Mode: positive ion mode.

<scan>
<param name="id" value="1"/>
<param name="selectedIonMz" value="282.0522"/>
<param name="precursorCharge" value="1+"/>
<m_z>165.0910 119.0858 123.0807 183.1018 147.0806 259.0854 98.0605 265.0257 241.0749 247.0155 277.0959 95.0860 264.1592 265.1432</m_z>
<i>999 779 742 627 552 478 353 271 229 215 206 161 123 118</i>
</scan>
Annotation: Mass differences fit NH3 to 265.0257, H2O + NH3 to 247.0155. Fragments with one fitting formula: 147.0806 C10H11O+, 123.0807 C8H11O+, 119.0858 C9H11+, 98.0605 C5H8NO+, 95.0860 C7H11+. No confident formula. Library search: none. It comes off at 6.4 min.

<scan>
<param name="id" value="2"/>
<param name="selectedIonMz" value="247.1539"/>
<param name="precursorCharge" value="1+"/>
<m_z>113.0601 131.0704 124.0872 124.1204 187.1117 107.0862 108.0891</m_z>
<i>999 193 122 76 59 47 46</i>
<label>"C6H9O2+" "C6H11O3+" "" "" "" "C8H11+" ""</label>
</scan>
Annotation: Likely formula C12H22O5 ([M+H]+, ion C12H23O5+). It comes off at 6.2 min.

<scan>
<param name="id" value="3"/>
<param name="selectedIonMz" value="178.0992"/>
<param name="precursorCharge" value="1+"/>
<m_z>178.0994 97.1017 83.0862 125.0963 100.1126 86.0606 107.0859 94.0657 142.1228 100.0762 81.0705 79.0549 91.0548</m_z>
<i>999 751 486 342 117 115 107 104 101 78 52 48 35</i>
<label>"C8H17ClNO+ precursor" "C7H13+ (CH4ClNO lost)" "C6H11+ (C2H6ClNO lost)" "" "C6H14N+ (C2H3ClO lost)" "C4H8NO+ (C4H9Cl lost)" "" "" "C8H16NO+ (HCl lost)" "C5H10NO+ (C3H7Cl lost)" "C6H9+ (C2H8ClNO lost)" "C6H7+ (C2H10ClNO lost)" ""</label>
</scan>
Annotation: [M+H]+ of C8H16ClNO; best candidate, uncertain: 8-chlorooctanamide, NC(=O)CCCCCCCCl. Likely class: Fatty Acyls. It comes off at 6.7 min.
Possible structures for C8H16ClNO [M+H]+ (probability): 8-chlorooctanamide, NC(=O)CCCCCCCCl 0.64; other 0.36

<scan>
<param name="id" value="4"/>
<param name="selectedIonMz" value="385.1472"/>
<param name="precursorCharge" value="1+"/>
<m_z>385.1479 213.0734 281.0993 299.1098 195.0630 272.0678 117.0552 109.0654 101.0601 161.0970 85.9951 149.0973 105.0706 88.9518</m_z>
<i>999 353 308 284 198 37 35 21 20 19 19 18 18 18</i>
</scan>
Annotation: [M+Na]+ of C16H26O9, probably CC(O)CC(=O)OC(C)CC(=O)OC(C)CC(=O)OC(C)CC(=O)O. It comes off at 6.2 min.

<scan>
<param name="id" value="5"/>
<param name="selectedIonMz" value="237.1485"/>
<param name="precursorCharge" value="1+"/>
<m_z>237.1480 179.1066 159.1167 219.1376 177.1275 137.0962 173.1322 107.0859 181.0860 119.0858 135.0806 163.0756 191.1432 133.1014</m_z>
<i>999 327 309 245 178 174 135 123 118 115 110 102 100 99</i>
<label>"C14H21O3+ precursor" "C11H15O2+ (C3H6O lost)" "C12H15+ (C2H6O3 lost)" "" "C12H17O+ (C2H4O2 lost)" "C9H13O+" "C13H17+ (CH2O2 + H2O lost)" "C8H11+" "C10H13O3+ (C4H8 lost)" "C9H11+" "C9H11O+" "C10H11O2+ (C4H10O lost)" "C13H19O+ (CH2O2 lost)" "C10H13+"</label>
</scan>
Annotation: Likely formula C14H20O3 ([M+H]+, ion C14H21O3+). It comes off at 6.7 min.
Possible structures for C14H20O3 [M+H]+ (probability): CC(=O)C=C(C)C12OOC(C=C1C)CC2(C)C 0.39; CC(=O)C=C(C)C12OC1(C)C1OC1CC2(C)C 0.07; CC(=O)C=CC12OC1(C)C1(CCC2(C)C)CO1 0.05; other 0.49

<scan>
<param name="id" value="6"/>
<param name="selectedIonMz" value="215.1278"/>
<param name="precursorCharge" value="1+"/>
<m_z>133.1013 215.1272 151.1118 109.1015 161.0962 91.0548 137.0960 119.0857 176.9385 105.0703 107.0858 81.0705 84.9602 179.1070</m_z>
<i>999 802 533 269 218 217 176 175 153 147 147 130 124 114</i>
<label>"C10H13+ (CH6O4 lost)" "C11H19O4+ precursor" "C10H15O+ (CH2O2 + H2O lost)" "C8H13+" "C11H13O+ (3 H2O lost)" "C7H7+" "C9H13O+ (C2H6O3 lost)" "C9H11+ (C2H8O4 lost)" "" "C8H9+" "C8H11+" "C6H9+" "" "C11H15O2+ (2 H2O lost)"</label>
</scan>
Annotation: Tentatively the lipid FA 11:2;O2 (C11H18O4, [M+H]+). It comes off at 6.3 min.

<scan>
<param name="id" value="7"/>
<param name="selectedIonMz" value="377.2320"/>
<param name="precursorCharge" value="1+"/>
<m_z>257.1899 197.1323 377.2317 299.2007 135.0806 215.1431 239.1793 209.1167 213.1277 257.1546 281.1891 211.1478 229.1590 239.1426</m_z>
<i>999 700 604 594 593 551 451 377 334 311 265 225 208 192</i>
<label>"" "C15H17+" "C22H33O5+ precursor" "" "C9H11O+" "C15H19O+" "" "" "C15H17O+" "C17H21O2+" "" "" "C16H21O+" ""</label>
</scan>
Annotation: Likely formula C22H32O5 ([M+H]+, ion C22H33O5+). It comes off at 6.8 min.

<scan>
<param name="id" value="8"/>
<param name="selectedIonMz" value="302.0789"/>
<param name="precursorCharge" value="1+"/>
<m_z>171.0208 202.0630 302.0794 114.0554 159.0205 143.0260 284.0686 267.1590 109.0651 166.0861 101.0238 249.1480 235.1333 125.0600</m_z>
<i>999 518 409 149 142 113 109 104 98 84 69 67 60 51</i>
<label>"C8H8ClO2+" "C9H13ClNO2+" "C13H17ClNO5+ precursor" "C5H8NO2+" "C7H8ClO2+" "C7H8ClO+" "C13H15ClNO4+ (H2O lost)" "" "C7H9O+" "C9H12NO2+" "C4H5O3+" "" "" "C7H9O2+"</label>
</scan>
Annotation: Best ion formula, uncertain: C13H17ClNO5+. It comes off at 7.0 min.

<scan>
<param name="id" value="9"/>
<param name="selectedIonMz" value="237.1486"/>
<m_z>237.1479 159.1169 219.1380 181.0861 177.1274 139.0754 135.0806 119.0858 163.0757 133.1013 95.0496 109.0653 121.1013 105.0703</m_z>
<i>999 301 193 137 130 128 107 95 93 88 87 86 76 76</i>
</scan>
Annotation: Mass differences fit H2O to 219.1380, C4H8 to 181.0861, C2H4O2 to 177.1274. Fragments with one fitting formula: 135.0806 C9H11O+, 133.1013 C10H13+, 119.0858 C9H11+, 109.0653 C7H9O+, 105.0703 C8H9+, 95.0496 C6H7O+. No confident formula. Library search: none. It comes off at 6.2 min.

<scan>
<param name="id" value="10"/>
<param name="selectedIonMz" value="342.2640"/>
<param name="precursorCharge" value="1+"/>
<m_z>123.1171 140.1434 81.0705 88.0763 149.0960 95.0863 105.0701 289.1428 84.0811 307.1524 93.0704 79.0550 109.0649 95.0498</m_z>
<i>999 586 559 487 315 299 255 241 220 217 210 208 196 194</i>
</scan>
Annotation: Candidate ion formulas, none certain: C19H36NO4+ (score 0.81, explains 70%). Assuming C19H36NO4+: peaks explained: 149.0960 C10H13O+, 140.1434 C9H18N+, 123.1171 C9H15+, 109.0649 C7H9O+, 105.0701 C8H9+, 95.0863 C7H11+, 95.0498 C6H7O+, 93.0704 C7H9+, 88.0763 C4H10NO+, 84.0811 C5H10N+, 81.0705 C6H9+, 79.0550 C6H7+. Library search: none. It comes off at 6.2 min.

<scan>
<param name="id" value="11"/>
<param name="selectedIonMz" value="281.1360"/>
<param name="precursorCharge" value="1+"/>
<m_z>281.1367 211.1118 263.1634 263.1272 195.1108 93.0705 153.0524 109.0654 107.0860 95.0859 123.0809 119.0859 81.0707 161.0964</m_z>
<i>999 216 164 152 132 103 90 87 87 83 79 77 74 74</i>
<label>"C13H22NaO5+ precursor" "" "" "C13H20NaO4+ (H2O lost)" "" "C7H9+" "C6H10NaO3+" "C7H9O+" "C8H11+" "C7H11+" "C8H11O+" "C9H11+" "C6H9+" "C11H13O+"</label>
</scan>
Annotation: Composition C13H22NaO5+; not identified further. This ion alone may not settle the call. It comes off at 6.7 min.

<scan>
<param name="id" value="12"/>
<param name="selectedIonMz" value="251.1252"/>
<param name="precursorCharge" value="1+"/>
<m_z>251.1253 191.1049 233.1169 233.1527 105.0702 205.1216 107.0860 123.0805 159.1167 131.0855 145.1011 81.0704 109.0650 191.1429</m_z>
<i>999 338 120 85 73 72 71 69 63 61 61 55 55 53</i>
<label>"C12H20NaO4+ precursor" "C10H16NaO2+ (C2H4O2 lost)" "" "" "C8H9+" "C11H18NaO2+ (CH2O2 lost)" "C8H11+" "C8H11O+" "C12H15+ (H5NaO4 lost)" "C10H11+" "C11H13+" "C6H9+" "C7H9O+" ""</label>
</scan>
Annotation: Best ion formula, uncertain: C12H20NaO4+. It comes off at 6.1 min.

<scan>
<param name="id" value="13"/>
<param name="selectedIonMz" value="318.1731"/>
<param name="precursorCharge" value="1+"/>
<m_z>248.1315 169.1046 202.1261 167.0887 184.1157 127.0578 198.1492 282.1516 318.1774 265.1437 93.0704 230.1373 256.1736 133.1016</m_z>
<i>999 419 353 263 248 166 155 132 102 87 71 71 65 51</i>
<label>"C11H22NO3S+ (C4H6O lost)" "C10H17S+" "C10H20NOS+" "C10H15S+" "C10H18NS+" "C7H11S+" "C11H20NO2+" "" "C15H28NO4S+ precursor" "" "C7H9+" "" "C14H26NOS+ (CH2O3 lost)" "C10H13+"</label>
</scan>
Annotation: Likely formula C15H27NO4S ([M+H]+, ion C15H28NO4S+). Likely class: Carboxylic acids and derivatives. It comes off at 6.3 min.

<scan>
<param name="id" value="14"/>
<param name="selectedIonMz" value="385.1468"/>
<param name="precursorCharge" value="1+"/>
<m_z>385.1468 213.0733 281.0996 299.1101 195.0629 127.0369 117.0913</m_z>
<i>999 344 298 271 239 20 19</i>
<label>"C16H26NaO9+ precursor" "C8H14NaO5+" "C12H18NaO6+" "" "C8H12NaO4+" "C4H8NaO3+" "C6H13O2+"</label>
</scan>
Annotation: [M+Na]+ of C16H26O9, probably CC(O)CC(=O)OC(C)CC(=O)OC(C)CC(=O)OC(C)CC(=O)O. Likely class: Carboxylic acids and derivatives. It comes off at 6.3 min.
Possible structures for C16H26O9 [M+Na]+ (probability): CC(O)CC(=O)OC(C)CC(=O)OC(C)CC(=O)OC(C)CC(=O)O 0.78; other 0.22

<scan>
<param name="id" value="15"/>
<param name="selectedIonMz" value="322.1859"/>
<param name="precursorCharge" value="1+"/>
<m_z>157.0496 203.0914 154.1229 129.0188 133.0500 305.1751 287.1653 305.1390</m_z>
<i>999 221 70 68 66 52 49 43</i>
<label>"C7H9O4+" "C9H15O5+" "C9H16NO+" "C5H5O4+" "C5H9O4+" "" "" ""</label>
</scan>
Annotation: Likely formula C14H24O7 ([M+NH4]+, ion C14H28NO7+). It comes off at 7.0 min.

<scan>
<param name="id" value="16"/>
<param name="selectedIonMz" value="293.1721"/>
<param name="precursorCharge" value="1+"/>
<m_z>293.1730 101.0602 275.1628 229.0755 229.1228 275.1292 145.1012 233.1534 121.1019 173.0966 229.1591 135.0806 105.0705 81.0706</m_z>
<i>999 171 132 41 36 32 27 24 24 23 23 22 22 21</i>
<label>"C15H26NaO4+ precursor" "C5H9O2+" "C15H24NaO3+ (H2O lost)" "" "" "" "C11H13+" "" "" "C12H13O+" "" "C9H11O+" "C8H9+" "C6H9+"</label>
</scan>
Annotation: Likely formula C15H26O4 ([M+Na]+, ion C15H26NaO4+). It comes off at 6.2 min.

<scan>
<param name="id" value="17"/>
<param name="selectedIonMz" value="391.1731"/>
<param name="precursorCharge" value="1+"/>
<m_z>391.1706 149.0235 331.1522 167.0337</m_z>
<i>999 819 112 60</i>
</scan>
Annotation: Mass differences fit C2H4O2 to 331.1522. Fragments with one fitting formula: 149.0235 C8H5O3+. Possible markers: 149.0235 (phthalate). No confident formula. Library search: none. It comes off at 6.8 min.

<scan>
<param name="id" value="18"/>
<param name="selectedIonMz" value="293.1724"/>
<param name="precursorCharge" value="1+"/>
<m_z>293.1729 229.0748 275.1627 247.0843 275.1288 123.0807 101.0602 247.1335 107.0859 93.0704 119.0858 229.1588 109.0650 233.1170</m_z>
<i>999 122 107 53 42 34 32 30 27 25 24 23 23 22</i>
<label>"C15H26NaO4+ precursor" "" "C15H24NaO3+ (H2O lost)" "" "" "C8H11O+" "C5H9O2+" "" "C8H11+" "C7H9+" "C9H11+" "" "C7H9O+" ""</label>
</scan>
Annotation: Likely formula C15H26O4 ([M+Na]+, ion C15H26NaO4+). This scan alone may not settle the call. It comes off at 6.1 min.

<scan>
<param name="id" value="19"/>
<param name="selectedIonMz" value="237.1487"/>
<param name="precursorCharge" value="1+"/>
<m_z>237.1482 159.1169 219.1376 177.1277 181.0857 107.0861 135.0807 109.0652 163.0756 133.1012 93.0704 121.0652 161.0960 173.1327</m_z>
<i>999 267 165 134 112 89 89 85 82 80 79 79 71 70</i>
<label>"C14H21O3+ precursor" "C12H15+ (C2H6O3 lost)" "" "C12H17O+ (C2H4O2 lost)" "C10H13O3+ (C4H8 lost)" "C8H11+" "C9H11O+" "C7H9O+" "C10H11O2+ (C4H10O lost)" "C10H13+" "C7H9+" "C8H9O+" "C11H13O+ (C3H8O2 lost)" "C13H17+ (CH2O2 + H2O lost)"</label>
</scan>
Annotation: Likely formula C14H20O3 ([M+H]+, ion C14H21O3+). It comes off at 6.4 min.

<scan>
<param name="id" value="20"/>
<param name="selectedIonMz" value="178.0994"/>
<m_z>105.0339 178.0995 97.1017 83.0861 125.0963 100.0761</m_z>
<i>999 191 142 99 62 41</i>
<label>"" "C8H17ClNO+ precursor" "C7H13+ (CH4ClNO lost)" "C6H11+ (C2H6ClNO lost)" "" "C5H10NO+ (C3H7Cl lost)"</label>
</scan>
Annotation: [M+H]+ of C8H16ClNO; best candidate, uncertain: 8-chlorooctanamide, NC(=O)CCCCCCCCl. It comes off at 6.9 min.
Possible structures for C8H16ClNO [M+H]+ (probability): 8-chlorooctanamide, NC(=O)CCCCCCCCl 0.57; other 0.43

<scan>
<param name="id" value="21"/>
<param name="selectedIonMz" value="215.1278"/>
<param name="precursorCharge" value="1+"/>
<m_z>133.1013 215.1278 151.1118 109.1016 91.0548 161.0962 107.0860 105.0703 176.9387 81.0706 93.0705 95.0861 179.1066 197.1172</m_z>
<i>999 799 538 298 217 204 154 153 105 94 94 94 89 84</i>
<label>"C10H13+ (CH6O4 lost)" "C11H19O4+ precursor" "C10H15O+ (CH2O2 + H2O lost)" "C8H13+" "C7H7+" "C11H13O+ (3 H2O lost)" "C8H11+" "C8H9+" "" "C6H9+" "C7H9+" "C7H11+" "C11H15O2+ (2 H2O lost)" "C11H17O3+ (H2O lost)"</label>
</scan>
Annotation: Tentatively the lipid FA 11:2;O2 (C11H18O4, [M+H]+). It comes off at 6.2 min.

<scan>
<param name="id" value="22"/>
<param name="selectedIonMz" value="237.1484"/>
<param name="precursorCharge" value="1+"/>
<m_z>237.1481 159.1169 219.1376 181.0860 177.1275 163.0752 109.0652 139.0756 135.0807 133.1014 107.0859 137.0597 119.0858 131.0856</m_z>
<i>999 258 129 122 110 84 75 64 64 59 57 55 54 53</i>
<label>"C14H21O3+ precursor" "C12H15+ (C2H6O3 lost)" "" "C10H13O3+ (C4H8 lost)" "C12H17O+ (C2H4O2 lost)" "C10H11O2+ (C4H10O lost)" "C7H9O+" "C8H11O2+ (C6H10O lost)" "C9H11O+" "C10H13+" "C8H11+" "C8H9O2+" "C9H11+" "C10H11+"</label>
</scan>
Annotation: Likely formula C14H20O3 ([M+H]+, ion C14H21O3+). It comes off at 6.3 min.

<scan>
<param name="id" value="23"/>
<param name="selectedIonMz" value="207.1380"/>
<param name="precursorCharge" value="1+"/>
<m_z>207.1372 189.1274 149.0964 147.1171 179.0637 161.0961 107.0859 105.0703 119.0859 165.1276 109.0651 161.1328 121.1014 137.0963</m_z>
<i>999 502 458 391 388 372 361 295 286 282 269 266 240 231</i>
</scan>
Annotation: Mass differences fit H2O to 189.1274, C2H2O to 165.1276, C2H6O to 161.0961, C2H4O2 to 147.1171. Candidate ion formulas, none certain: C13H19O2+ (score 0.92, explains 72%). Assuming C13H19O2+: fragments: 189.1274 C13H17O+, 165.1276 C11H17O+, 161.1328 C12H17+, 161.0961 C11H13O+, 149.0964 C10H13O+, 147.1171 C11H15+, 137.0963 C9H13O+, 119.0859 C9H11+, 109.0651 C7H9O+, 107.0859 C8H11+, 105.0703 C8H9+. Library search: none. It comes off at 6.6 min.

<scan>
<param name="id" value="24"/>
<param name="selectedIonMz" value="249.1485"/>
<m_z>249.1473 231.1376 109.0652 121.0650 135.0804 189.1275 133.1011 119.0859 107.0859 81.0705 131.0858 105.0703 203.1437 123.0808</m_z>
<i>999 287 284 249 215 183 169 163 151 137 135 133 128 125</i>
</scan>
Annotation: Mass differences fit CH2O2 to 203.1437, C2H4O2 to 189.1275. Fragments with one fitting formula: 131.0858 C10H11+, 123.0808 C8H11O+, 121.0650 C8H9O+, 119.0859 C9H11+, 109.0652 C7H9O+, 107.0859 C8H11+, 105.0703 C8H9+, 81.0705 C6H9+. No confident formula. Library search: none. It comes off at 7.0 min.

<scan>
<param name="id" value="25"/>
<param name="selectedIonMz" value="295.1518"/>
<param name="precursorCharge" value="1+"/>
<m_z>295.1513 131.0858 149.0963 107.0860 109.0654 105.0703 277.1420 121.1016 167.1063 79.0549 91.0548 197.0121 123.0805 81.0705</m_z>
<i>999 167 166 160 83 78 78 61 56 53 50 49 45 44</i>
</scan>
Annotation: Mass differences fit H2O to 277.1420. Fragments with one fitting formula: 131.0858 C10H11+, 123.0805 C8H11O+, 109.0654 C7H9O+, 107.0860 C8H11+, 105.0703 C8H9+, 91.0548 C7H7+, 81.0705 C6H9+, 79.0549 C6H7+. Possible markers: 91.0548 (benzyl or tropylium). Candidate ion formulas, none certain: C14H24NaO5+ (score 0.12, explains 79%). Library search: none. It comes off at 6.1 min.

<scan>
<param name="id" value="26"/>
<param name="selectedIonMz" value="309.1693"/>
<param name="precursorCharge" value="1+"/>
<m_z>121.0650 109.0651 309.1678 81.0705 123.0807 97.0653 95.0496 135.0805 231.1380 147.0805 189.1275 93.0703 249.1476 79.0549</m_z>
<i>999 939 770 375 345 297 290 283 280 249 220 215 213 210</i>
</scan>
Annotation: Candidate ion formulas, none certain: C17H25O5+ (score 0.89, explains 70%). If right, neutral C17H24O5, [M+H]+. Assuming C17H25O5+: assigned ions: 231.1380 C15H19O2+, 189.1275 C13H17O+, 147.0805 C10H11O+, 135.0805 C9H11O+, 123.0807 C8H11O+, 121.0650 C8H9O+, 109.0651 C7H9O+, 97.0653 C6H9O+, 95.0496 C6H7O+, 93.0703 C7H9+, 81.0705 C6H9+, 79.0549 C6H7+. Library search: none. It comes off at 7.0 min.

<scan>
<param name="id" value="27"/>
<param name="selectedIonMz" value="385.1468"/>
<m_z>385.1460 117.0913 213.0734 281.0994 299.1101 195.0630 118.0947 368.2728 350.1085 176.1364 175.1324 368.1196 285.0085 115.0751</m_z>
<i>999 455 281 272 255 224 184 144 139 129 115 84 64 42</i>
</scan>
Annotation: Fragments with one fitting formula: 117.0913 C6H13O2+. No confident formula. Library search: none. It comes off at 6.4 min.

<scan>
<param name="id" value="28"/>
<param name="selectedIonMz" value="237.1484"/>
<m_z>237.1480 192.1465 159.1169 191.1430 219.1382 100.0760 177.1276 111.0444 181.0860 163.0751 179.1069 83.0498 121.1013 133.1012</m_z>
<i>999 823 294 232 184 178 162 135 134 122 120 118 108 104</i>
<label>"C14H21O3+ precursor" "" "C12H15+ (C2H6O3 lost)" "C13H19O+ (CH2O2 lost)" "C14H19O2+ (H2O lost)" "" "C12H17O+ (C2H4O2 lost)" "C6H7O2+" "C10H13O3+ (C4H8 lost)" "C10H11O2+ (C4H10O lost)" "C11H15O2+ (C3H6O lost)" "C5H7O+" "" "C10H13+"</label>
</scan>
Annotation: Likely formula C14H20O3 ([M+H]+, ion C14H21O3+). It comes off at 6.9 min.
Possible structures for C14H20O3 [M+H]+ (probability): CC(=O)C=C(C)C12OOC(C=C1C)CC2(C)C 0.28; CC(=O)C=C(C)C12OC1(C)C1OC1CC2(C)C 0.05; CC(=O)CCCC(C)=CC1CC(C)=CC(=O)O1 0.03; other 0.64

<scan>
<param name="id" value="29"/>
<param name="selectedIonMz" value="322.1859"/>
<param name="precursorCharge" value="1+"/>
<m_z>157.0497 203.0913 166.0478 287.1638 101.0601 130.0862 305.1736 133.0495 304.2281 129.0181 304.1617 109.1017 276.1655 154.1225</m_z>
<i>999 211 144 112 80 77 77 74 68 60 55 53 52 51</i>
<label>"C7H9O4+" "C9H15O5+" "" "" "C5H9O2+" "" "" "C5H9O4+" "" "C5H5O4+" "" "C8H13+" "" "C9H16NO+"</label>
</scan>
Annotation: Likely formula C14H24O7 ([M+NH4]+, ion C14H28NO7+). This scan alone may not settle the call. It comes off at 6.9 min.

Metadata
Source given for the study: environmental samples
Instrument: Q Exactive
Preparation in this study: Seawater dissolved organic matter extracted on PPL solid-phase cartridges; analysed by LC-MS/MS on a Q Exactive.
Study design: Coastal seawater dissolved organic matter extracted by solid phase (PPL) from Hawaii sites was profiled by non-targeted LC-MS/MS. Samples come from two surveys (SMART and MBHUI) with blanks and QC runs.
Sample: material: seawater dissolved organic matter (PPL extract); setting: coastal survey (MBHUI); extract: PPL solid phase extraction
Study: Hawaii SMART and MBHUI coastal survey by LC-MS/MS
Tags: DOM, Hawaii, Non-targeted LC-MS/MS
MassIVE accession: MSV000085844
